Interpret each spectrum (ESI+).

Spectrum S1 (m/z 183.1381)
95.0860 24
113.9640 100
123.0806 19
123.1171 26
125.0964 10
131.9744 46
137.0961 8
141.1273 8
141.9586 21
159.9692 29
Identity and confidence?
Ion C11H19O2+, likely [M+H]+ of C11H18O2; structure open. Much of the strong signal is not assigned to this ion. Eluted at 297 s.

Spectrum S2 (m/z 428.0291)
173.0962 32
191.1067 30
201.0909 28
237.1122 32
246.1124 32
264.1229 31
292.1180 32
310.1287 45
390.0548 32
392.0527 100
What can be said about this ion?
Neutral losses: HCl to 392.0527. By mass alone: 173.0962 C12H13O+. Eluted at 299 s.

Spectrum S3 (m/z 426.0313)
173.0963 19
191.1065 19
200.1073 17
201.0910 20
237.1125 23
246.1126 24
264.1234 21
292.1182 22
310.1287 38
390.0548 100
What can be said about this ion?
Neutral losses: HCl to 390.0548. Eluted at 299 s.

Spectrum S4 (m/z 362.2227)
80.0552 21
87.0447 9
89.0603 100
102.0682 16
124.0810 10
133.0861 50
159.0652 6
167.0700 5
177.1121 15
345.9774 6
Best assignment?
By mass alone: 133.0861 C6H13O3+, 89.0603 C4H9O2+, 87.0447 C4H7O2+. Possible markers: 133.0861 (polyethylene glycol unit), 89.0603 (polyethylene glycol unit). Eluted at 300 s.

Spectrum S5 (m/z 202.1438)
120.0891 17
121.1014 33 C9H13+
138.0995 17
138.1277 14 C9H16N+
139.1116 24 C9H15O+
149.0961 13 C10H13O+
156.1384 10 C9H18NO+
167.1067 33 C10H15O2+
184.1333 100 C10H18NO2+
185.1173 12 C10H17O3+
Annotation?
[M+H]+ of C10H19NO3; best candidate, uncertain: 10-amino-10-oxodecanoic acid, NC(=O)CCCCCCCCC(=O)O. Likely class: Fatty Acyls. Estimated probability 0.60. Eluted at 301 s.
Possible structures for C10H19NO3 [M+H]+ (probability): 10-amino-10-oxodecanoic acid, NC(=O)CCCCCCCCC(=O)O: 0.60; 8-amino-3,6-dimethyl-8-oxooctanoic acid, CC(CCC(C)CC(=O)O)CC(N)=O: 0.08; something else: 0.32

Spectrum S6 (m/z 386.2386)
80.0551 16
87.0447 38 C4H7O2+
89.0603 100 C4H9O2+
102.0680 17
103.0394 86 C4H7O3+
103.0757 17 C5H11O2+
133.0861 69 C6H13O3+
177.1122 29 C8H17O4+
199.1251 10
221.1384 13 C10H21O5+
Annotation?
Ion C16H36NO9+, likely [M+NH4]+ of C16H32O9; structure open. Estimated probability 0.79. Eluted at 304 s.

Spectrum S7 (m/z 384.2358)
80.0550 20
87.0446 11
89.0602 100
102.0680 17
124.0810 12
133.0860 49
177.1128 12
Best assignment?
Ranked ion formulas (unconfirmed): C18H35NNaO6+ (71% of fragment height). By mass alone: 133.0860 C6H13O3+, 89.0602 C4H9O2+, 87.0446 C4H7O2+. Possible markers: 133.0860 (polyethylene glycol unit), 89.0602 (polyethylene glycol unit). Eluted at 305 s.

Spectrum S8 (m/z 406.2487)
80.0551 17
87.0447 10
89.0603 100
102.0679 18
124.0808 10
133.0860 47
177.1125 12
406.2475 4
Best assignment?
By mass alone: 133.0860 C6H13O3+, 89.0603 C4H9O2+, 87.0447 C4H7O2+. Possible markers: 133.0860 (polyethylene glycol unit), 89.0603 (polyethylene glycol unit). Eluted at 312 s.

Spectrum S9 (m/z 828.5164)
87.0447 21 C4H7O2+
89.0603 100 C4H9O2+ (piece *CCOCCO)
131.0706 7 C6H11O3+
133.0861 67 C6H13O3+ (piece *CCOCCOCCO)
177.1123 13 C8H17O4+ (piece *CCOCCOCCOCCO)
What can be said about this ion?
[M+NH4]+ of C36H74O19, probably OCCOCCOCCOCCOCCOCCOCCOCCOCCOCCOCCOCCOCCOCCOCCOCCOCCOCCO. Estimated probability 0.70. Eluted at 313 s.
Possible structures for C36H74O19 [M+NH4]+ (probability): OCCOCCOCCOCCOCCOCCOCCOCCOCCOCCOCCOCCOCCOCCOCCOCCOCCOCCO: 0.70; something else: 0.30

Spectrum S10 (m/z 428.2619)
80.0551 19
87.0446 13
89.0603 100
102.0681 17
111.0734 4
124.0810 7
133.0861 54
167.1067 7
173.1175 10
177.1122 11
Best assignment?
Ranked ion formulas (unconfirmed): C20H39NNaO7+ (73% of fragment height). By mass alone: 173.1175 C9H17O3+, 133.0861 C6H13O3+, 89.0603 C4H9O2+, 87.0446 C4H7O2+. Possible markers: 133.0861 (polyethylene glycol unit), 89.0603 (polyethylene glycol unit). Eluted at 319 s.

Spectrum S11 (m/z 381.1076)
109.0649 2 C7H9O+
214.1159 4
233.0784 6 C11H14NaO4+
247.0941 8 C12H16NaO4+
299.1254 35 C16H20NaO4+
327.1210 5
335.1029 6 C16H21ClNaO4+
345.1308 36 C17H22NaO6+
363.0962 2
381.1079 100 C17H23ClNaO6+ precursor
Which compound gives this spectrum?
Ion C17H23ClNaO6+, likely [M+Na]+ of C17H23ClO6; structure open. Estimated probability 0.88. Eluted at 321 s.

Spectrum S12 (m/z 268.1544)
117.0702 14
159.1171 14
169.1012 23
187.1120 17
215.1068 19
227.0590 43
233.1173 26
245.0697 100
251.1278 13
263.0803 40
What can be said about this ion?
Best ion formula, uncertain: C14H22NO4+. Much of the strong signal is not assigned to this ion. Eluted at 321 s.

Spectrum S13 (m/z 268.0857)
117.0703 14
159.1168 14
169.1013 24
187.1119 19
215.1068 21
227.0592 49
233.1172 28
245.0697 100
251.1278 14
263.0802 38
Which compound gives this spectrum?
By mass alone: 117.0703 C9H9+. Eluted at 321 s.

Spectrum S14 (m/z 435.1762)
75.0447 38 C3H7O2+
93.0551 100 C3H9O3+
106.0655 21 C7H8N+
132.0445 54 C8H6NO+
150.0551 9 C8H8NO2+
225.1023 10 C14H13N2O+
269.0919 11 C15H13N2O3+
325.1180 8
343.1287 30
417.1653 24
What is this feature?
Ion C21H27N2O8+, likely [M+H]+ of C21H26N2O8; structure open. Estimated probability 0.87. Eluted at 330 s.
Possible structures for C21H26N2O8 [M+H]+ (probability): O=C(Nc1ccc(Cc2ccc(NC(=O)OCC(O)CO)cc2)cc1)OCC(O)CO (in silico): 0.20; O=C(Nc1ccc(Cc2ccc(NC(=O)OC(CO)CO)cc2)cc1)OC(CO)CO: 0.03; something else: 0.77

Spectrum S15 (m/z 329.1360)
93.0705 2 C7H9+
95.0496 2 C6H7O+
109.0652 3 C7H9O+
123.0418 2 C5H8NaO2+
147.0805 2 C10H11O+
183.0628 3 C7H12NaO4+
197.1152 2 C9H18NaO3+
255.1204 2
285.1098 12 C15H18NaO4+
329.1358 100 C17H22NaO5+ precursor
Which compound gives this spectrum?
Best ion formula, uncertain: C17H22NaO5+. Estimated probability 0.85. Eluted at 333 s.

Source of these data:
Organism: Pseudo-nitzschia multiseries
Instrument: Q Exactive
Preparation in this study: Cells extracted with 20% MeOH; supernatants enriched and desalted by PPL solid phase extraction. Q Exactive, top5 DDA MS/MS, positive mode.
Method: Q Exactive, positive mode, top5 DDA
Extract: 20% methanol
Material: cell extract
Data set: Pseudonitzschia Cell Extracts 191228
